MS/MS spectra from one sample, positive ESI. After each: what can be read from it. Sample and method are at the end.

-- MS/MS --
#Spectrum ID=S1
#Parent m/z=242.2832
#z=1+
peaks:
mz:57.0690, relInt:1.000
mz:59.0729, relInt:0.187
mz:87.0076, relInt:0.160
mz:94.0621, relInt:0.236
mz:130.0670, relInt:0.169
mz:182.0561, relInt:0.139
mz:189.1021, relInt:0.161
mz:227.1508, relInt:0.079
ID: Ion formula C16H36N+; adduct and structure open. tR 4.7 min.

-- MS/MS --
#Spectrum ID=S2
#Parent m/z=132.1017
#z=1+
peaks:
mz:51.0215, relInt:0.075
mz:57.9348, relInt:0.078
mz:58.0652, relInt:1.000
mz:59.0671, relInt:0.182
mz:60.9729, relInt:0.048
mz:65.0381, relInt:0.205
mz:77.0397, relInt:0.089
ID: Likely formula C6H13NO2 ([M+H]+, ion C6H14NO2+). (p = 0.73). tR 4.4 min.
Possible structures (probability): Alanine betaine, CC(C(=O)[O-])[N+](C)(C)C as [M+H]+ 33% | (2-methoxy-2-oxoethyl)-trimethylazanium, COC(=O)C[N+](C)(C)C as [M]+ 7% | Beta-alanine betaine, C[N+](C)(C)CCC(=O)[O-] as [M+H]+ 4% | (3-hydroxy-2-oxopropyl)-trimethylazanium, C[N+](C)(C)CC(=O)CO as [M]+ 4% | none of these 52%
Peaks: 65.0381 C5H5+ (loss of CH9NO2) | 58.0652 C3H8N+ (loss of C3H6O2) | 51.0215 C4H3+ (loss of C2H11NO2)

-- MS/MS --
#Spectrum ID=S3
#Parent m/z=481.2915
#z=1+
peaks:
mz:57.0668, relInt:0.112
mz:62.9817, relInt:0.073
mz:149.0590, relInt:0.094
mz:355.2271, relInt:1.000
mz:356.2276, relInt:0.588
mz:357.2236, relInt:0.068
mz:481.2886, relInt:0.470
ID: Likely formula C28H42O5 ([M+Na]+, ion C28H42NaO5+). Likely class: Prenol lipids. This scan alone may not settle the call. (p = 0.78). tR 4.5 min.
Possible structures for C28H42O5 [M+Na]+ (probability): Chaxine B, CC(C)C(C)C=CC(C)C1CCC2C(=CC(=O)OC3(C)CCC(O)CC3=O)C(=O)CCC21C 29% | CC(C)C(C)C=CC(C)C1CCC2C(=CC(=O)OC3CCC(C)(O)C(=O)C3)C(=O)CCC21C 4% | none of these 67%
Peaks: 481.2886 C28H42NaO5+ precursor | 357.2236 C26H29O+ | 149.0590 C9H9O2+

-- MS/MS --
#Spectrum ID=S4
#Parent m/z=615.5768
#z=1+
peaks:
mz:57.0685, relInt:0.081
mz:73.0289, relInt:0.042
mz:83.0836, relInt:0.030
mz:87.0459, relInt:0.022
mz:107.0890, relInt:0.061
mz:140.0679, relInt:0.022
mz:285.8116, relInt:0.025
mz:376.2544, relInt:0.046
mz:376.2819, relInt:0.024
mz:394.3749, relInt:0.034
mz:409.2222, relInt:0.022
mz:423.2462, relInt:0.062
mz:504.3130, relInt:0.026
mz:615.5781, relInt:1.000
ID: Low-mass fragments fit 83.0836 C6H11+, 73.0289 C3H5O2+, 57.0685 C4H9+. tR 4.8 min.

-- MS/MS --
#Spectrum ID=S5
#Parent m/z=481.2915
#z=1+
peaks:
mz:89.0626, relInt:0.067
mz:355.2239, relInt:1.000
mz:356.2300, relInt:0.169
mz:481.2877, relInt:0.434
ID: Likely formula C28H42O5 ([M+Na]+, ion C28H42NaO5+). Likely class: Prenol lipids. (p = 0.83). tR 4.4 min.
Possible structures for C28H42O5 [M+Na]+ (probability): Chaxine B, CC(C)C(C)C=CC(C)C1CCC2C(=CC(=O)OC3(C)CCC(O)CC3=O)C(=O)CCC21C 30% | CC(C)C(C)C=CC(C)C1CCC2C(=CC(=O)OC3CCC(C)(O)C(=O)C3)C(=O)CCC21C 5% | none of these 65%

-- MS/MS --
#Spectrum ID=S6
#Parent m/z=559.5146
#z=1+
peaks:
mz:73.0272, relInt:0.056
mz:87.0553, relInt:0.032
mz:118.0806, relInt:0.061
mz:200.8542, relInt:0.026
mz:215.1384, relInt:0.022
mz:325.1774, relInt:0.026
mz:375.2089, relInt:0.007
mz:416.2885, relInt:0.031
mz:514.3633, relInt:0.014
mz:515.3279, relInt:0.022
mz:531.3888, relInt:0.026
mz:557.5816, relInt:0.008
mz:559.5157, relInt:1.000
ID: Low-mass fragments fit 87.0553 C3H7N2O+, 73.0272 C3H5O2+. tR 4.5 min.

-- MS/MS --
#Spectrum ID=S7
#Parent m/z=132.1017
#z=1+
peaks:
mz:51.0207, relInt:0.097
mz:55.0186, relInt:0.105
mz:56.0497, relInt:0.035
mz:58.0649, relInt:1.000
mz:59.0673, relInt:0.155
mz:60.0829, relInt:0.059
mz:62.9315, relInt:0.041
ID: Ion formula C6H14NO2+; adduct and structure open. This scan alone may not settle the call. (p = 0.98). tR 4.3 min.
Possible structures (probability): Alanine betaine, CC(C(=O)[O-])[N+](C)(C)C as [M+H]+ 30% | (2-methoxy-2-oxoethyl)-trimethylazanium, COC(=O)C[N+](C)(C)C as [M]+ 6% | Beta-alanine betaine, C[N+](C)(C)CCC(=O)[O-] as [M+H]+ 4% | (3-hydroxy-2-oxopropyl)-trimethylazanium, C[N+](C)(C)CC(=O)CO as [M]+ 3% | none of these 57%
Peaks: 58.0649 C3H8N+ (loss of C3H6O2) | 55.0186 C3H3O+ (loss of C3H11NO)

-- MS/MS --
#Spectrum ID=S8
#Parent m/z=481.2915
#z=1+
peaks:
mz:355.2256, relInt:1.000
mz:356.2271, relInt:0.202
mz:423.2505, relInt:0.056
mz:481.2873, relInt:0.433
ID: Likely formula C28H42O5 ([M+Na]+, ion C28H42NaO5+). Likely class: Prenol lipids. This scan alone may not settle the call. (p = 0.78). tR 4.4 min.
Possible structures for C28H42O5 [M+Na]+ (probability): Chaxine B, CC(C)C(C)C=CC(C)C1CCC2C(=CC(=O)OC3(C)CCC(O)CC3=O)C(=O)CCC21C 29% | CC(C)C(C)C=CC(C)C1CCC2C(=CC(=O)OC3CCC(C)(O)C(=O)C3)C(=O)CCC21C 4% | none of these 67%

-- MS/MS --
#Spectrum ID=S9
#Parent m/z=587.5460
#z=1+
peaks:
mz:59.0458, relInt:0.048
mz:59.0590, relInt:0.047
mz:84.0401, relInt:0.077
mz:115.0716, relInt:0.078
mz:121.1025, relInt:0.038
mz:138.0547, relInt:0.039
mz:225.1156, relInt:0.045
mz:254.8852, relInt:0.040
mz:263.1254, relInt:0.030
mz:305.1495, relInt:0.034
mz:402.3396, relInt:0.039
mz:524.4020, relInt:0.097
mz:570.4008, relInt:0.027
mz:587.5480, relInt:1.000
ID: Low-mass fragments fit 121.1025 C9H13+, 59.0590 C2H7N2+. tR 4.8 min.

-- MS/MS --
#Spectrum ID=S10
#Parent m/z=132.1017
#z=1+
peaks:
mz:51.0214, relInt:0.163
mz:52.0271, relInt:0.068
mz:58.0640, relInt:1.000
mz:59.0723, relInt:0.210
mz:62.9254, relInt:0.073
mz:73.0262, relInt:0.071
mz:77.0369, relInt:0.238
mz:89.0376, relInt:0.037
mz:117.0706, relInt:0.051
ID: Likely formula C6H13NO2 ([M+H]+, ion C6H14NO2+). (p = 0.72). tR 4.4 min.
Possible structures (probability): Alanine betaine, CC(C(=O)[O-])[N+](C)(C)C as [M+H]+ 32% | (2-methoxy-2-oxoethyl)-trimethylazanium, COC(=O)C[N+](C)(C)C as [M]+ 7% | Beta-alanine betaine, C[N+](C)(C)CCC(=O)[O-] as [M+H]+ 4% | (3-hydroxy-2-oxopropyl)-trimethylazanium, C[N+](C)(C)CC(=O)CO as [M]+ 4% | none of these 53%
Peaks: 58.0640 C3H8N+ (loss of C3H6O2) | 51.0214 C4H3+ (loss of C2H11NO2)

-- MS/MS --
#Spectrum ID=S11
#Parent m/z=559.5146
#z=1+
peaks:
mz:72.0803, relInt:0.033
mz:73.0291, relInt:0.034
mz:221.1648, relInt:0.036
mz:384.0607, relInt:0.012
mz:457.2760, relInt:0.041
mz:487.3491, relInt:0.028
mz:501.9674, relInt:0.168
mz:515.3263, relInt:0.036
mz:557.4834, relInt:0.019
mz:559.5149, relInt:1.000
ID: Low-mass fragments fit 73.0291 C3H5O2+, 72.0803 C4H10N+. tR 4.7 min.

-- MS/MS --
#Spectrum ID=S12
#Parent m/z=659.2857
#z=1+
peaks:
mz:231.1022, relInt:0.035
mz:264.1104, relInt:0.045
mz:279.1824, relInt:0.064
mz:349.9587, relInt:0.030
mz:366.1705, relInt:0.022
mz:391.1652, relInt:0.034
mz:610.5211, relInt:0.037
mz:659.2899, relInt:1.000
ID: Likely formula C33H50O8P2 ([M+Na]+, ion C33H50NaO8P2+). This ion alone may not settle the call. (p = 0.74). tR 4.7 min.

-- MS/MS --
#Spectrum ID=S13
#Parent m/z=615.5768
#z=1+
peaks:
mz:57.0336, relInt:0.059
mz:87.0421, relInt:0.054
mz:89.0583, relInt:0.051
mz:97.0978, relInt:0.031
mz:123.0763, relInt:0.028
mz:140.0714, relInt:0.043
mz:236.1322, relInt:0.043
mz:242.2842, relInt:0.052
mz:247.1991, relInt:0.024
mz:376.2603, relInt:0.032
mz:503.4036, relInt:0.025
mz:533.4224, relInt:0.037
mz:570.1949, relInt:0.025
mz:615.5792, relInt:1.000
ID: Low-mass fragments fit 89.0583 C4H9O2+, 87.0421 C4H7O2+, 57.0336 C3H5O+. Commonly read as 89.0583 (polyethylene glycol unit), though other structures fit. tR 4.9 min.

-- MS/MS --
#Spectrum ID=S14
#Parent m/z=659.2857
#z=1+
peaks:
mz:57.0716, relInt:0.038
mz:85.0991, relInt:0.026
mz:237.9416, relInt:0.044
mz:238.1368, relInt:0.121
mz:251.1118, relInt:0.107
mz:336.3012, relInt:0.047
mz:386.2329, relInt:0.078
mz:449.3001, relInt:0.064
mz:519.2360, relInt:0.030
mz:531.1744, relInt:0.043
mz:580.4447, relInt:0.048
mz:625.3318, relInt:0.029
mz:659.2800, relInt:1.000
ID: Likely formula C33H50O8P2 ([M+Na]+, ion C33H50NaO8P2+). This ion alone may not settle the call. (p = 0.74). tR 4.7 min.
Peaks: 659.2800 C33H50NaO8P2+ precursor | 85.0991 C6H13+ | 57.0716 C4H9+

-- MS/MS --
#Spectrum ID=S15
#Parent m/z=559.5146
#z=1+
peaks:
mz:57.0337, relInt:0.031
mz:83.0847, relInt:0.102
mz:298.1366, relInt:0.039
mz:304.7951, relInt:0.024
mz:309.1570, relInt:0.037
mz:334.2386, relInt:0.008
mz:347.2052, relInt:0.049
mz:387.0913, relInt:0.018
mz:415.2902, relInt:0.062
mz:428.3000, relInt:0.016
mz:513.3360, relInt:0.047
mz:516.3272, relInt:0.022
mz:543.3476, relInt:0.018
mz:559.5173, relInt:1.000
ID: Low-mass fragments fit 83.0847 C6H11+, 57.0337 C3H5O+. tR 4.8 min.

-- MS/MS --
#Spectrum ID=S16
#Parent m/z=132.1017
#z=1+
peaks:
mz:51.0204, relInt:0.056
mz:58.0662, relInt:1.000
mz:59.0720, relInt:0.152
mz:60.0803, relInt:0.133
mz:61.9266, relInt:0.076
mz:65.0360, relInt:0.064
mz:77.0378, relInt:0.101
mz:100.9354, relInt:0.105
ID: Tentatively Beta-alanine betaine, C[N+](C)(C)CCC(=O)[O-] or a related isomer (C6H13NO2, [M+H]+). Likely class: Organonitrogen compounds. (p = 0.53). tR 4.2 min.
Possible structures for C6H13NO2 [M+H]+ (probability): Beta-alanine betaine, C[N+](C)(C)CCC(=O)[O-] 53% | none of these 47%
Peaks: 60.0803 C3H10N+ (loss of C3H4O2) | 58.0662 C3H8N+ (loss of C3H6O2)

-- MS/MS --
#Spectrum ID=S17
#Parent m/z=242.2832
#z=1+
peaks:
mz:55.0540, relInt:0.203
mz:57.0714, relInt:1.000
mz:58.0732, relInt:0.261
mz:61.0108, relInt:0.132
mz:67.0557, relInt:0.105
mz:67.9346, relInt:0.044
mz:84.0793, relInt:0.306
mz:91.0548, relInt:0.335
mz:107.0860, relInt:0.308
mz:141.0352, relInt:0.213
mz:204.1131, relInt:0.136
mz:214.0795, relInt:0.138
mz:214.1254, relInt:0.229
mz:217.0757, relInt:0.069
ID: Ion formula C16H36N+; adduct and structure open. tR 4.5 min.

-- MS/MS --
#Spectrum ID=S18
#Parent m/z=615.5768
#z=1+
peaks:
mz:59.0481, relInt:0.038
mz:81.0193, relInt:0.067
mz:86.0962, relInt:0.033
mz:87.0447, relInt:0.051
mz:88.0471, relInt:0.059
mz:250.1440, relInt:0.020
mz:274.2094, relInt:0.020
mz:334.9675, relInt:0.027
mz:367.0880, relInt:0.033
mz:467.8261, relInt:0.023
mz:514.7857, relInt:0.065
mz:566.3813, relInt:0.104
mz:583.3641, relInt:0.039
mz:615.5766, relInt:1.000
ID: Low-mass fragments fit 87.0447 C4H7O2+, 86.0962 C5H12N+, 59.0481 C3H7O+. Commonly read as 86.0962 (leucine or isoleucine immonium), though other structures fit. tR 4.9 min.

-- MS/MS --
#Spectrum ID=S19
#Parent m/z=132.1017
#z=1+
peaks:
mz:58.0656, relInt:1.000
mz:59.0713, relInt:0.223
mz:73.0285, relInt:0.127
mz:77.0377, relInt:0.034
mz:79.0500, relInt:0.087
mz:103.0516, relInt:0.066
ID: Tentatively Beta-alanine betaine, C[N+](C)(C)CCC(=O)[O-] or a related isomer (C6H13NO2, [M+H]+). Likely class: Organonitrogen compounds. (p = 0.53). tR 4.7 min.
Possible structures for C6H13NO2 [M+H]+ (probability): Beta-alanine betaine, C[N+](C)(C)CCC(=O)[O-] 53% | none of these 47%
Peaks: 73.0285 C3H5O2+ (loss of C3H9N) | 58.0656 C3H8N+ (loss of C3H6O2)

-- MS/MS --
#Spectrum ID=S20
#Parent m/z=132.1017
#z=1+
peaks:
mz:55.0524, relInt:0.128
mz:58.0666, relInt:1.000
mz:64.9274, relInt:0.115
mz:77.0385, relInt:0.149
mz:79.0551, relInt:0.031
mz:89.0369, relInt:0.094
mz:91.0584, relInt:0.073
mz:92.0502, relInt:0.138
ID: Ion formula C6H14NO2+; adduct and structure open. This scan alone may not settle the call. (p = 0.98). tR 4.5 min.
Peaks: 58.0666 C3H8N+ (loss of C3H6O2) | 55.0524 C4H7+ (loss of C2H7NO2)

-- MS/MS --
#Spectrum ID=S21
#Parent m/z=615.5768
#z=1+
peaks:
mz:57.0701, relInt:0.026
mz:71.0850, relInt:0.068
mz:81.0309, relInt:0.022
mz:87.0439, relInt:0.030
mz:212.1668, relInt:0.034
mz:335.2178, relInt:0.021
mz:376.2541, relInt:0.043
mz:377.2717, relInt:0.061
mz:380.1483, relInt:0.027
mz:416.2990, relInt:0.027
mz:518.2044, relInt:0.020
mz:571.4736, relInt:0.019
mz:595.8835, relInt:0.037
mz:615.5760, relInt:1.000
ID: Low-mass fragments fit 87.0439 C4H7O2+, 71.0850 C5H11+, 57.0701 C4H9+. tR 5.0 min.

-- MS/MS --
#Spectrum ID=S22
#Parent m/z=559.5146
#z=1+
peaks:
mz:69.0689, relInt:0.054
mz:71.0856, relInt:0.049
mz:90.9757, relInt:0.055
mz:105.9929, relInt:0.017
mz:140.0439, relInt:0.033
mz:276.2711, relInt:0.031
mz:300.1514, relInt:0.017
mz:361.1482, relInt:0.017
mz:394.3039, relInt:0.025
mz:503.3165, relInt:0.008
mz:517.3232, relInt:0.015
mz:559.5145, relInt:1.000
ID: Low-mass fragments fit 71.0856 C5H11+, 69.0689 C5H9+. tR 4.7 min.

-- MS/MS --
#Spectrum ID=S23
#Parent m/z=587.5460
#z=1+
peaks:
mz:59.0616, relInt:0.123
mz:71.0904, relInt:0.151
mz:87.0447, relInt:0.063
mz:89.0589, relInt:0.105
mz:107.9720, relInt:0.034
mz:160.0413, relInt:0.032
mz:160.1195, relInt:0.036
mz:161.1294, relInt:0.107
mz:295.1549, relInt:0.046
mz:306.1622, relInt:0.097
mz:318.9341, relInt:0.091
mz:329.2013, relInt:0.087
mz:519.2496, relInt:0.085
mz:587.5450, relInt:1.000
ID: Low-mass fragments fit 89.0589 C4H9O2+, 87.0447 C4H7O2+, 59.0616 C2H7N2+. Commonly read as 89.0589 (polyethylene glycol unit), though other structures fit. tR 4.9 min.

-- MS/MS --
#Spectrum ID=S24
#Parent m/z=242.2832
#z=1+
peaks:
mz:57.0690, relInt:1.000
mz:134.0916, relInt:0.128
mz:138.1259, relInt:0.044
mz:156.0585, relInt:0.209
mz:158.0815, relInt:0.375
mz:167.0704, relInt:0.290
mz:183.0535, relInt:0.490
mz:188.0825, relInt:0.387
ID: Ion formula C16H36N+; adduct and structure open. Some main peaks are unassigned, so the spectrum may be mixed. tR 4.4 min.

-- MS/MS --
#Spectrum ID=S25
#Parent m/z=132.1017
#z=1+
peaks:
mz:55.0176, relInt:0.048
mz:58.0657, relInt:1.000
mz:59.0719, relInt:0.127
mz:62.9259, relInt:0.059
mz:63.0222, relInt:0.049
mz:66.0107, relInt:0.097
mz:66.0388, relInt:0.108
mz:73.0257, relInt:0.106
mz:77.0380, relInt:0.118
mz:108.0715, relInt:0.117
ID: Likely formula C6H13NO2 ([M+H]+, ion C6H14NO2+). (p = 0.84). tR 4.8 min.
Peaks: 63.0222 C5H3+ (loss of CH11NO2) | 58.0657 C3H8N+ (loss of C3H6O2) | 55.0176 C3H3O+ (loss of C3H11NO)

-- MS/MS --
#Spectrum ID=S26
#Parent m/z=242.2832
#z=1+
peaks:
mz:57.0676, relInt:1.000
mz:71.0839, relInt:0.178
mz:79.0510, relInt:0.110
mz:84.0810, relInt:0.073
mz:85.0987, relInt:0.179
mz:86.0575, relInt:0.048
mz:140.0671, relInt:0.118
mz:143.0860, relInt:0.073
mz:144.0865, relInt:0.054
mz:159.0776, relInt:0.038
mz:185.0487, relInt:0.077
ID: Ion formula C16H36N+; adduct and structure open. This scan alone may not settle the call. Some main peaks are unassigned, so the spectrum may be mixed. tR 4.4 min.

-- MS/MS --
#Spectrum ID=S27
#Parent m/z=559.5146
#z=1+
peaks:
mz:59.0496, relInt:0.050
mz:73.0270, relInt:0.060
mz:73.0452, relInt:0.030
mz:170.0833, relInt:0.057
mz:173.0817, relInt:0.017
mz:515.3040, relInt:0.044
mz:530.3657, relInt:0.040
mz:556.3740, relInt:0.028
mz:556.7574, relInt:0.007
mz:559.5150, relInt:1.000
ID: Low-mass fragments fit 73.0270 C3H5O2+, 59.0496 C3H7O+. tR 4.8 min.

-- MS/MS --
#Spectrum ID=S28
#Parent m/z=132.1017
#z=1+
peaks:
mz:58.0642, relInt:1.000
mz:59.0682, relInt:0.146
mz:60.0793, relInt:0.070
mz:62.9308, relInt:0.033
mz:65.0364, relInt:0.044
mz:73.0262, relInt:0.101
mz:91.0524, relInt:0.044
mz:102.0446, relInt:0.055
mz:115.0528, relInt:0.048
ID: Ion formula C6H14NO2+; adduct and structure open. This scan alone may not settle the call. (p = 0.98). tR 4.5 min.
Possible structures (probability): Beta-alanine betaine, C[N+](C)(C)CCC(=O)[O-] as [M]+ 23% | Alanine betaine, CC(C(=O)[O-])[N+](C)(C)C as [M+H]+ 6% | (3-hydroxy-2-oxopropyl)-trimethylazanium, C[N+](C)(C)CC(=O)CO as [M]+ 5% | (2-methoxy-2-oxoethyl)-trimethylazanium, COC(=O)C[N+](C)(C)C as [M]+ 4% | none of these 62%
Peaks: 60.0793 C3H10N+ (loss of C3H4O2) | 58.0642 C3H8N+ (loss of C3H6O2)

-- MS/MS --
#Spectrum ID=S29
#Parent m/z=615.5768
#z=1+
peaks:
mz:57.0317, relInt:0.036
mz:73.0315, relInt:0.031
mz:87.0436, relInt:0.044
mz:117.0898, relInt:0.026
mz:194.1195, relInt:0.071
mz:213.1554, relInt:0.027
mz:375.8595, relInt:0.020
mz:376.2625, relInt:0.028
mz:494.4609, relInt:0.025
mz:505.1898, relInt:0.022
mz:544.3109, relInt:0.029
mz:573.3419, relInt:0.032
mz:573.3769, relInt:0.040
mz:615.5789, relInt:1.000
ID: Low-mass fragments fit 87.0436 C4H7O2+, 57.0317 C3H5O+. tR 4.8 min.

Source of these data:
Listed for the study as a whole: Scopulariopsis sp, Beauveria sp.
Acquired on: 6545 Quadrupole Time-of-Flight
Extract: ethyl acetate
Strain: CMB-F036
Material: fungal culture extract
Data set: FISH LIBRARY Lipodepsipeptides
MassIVE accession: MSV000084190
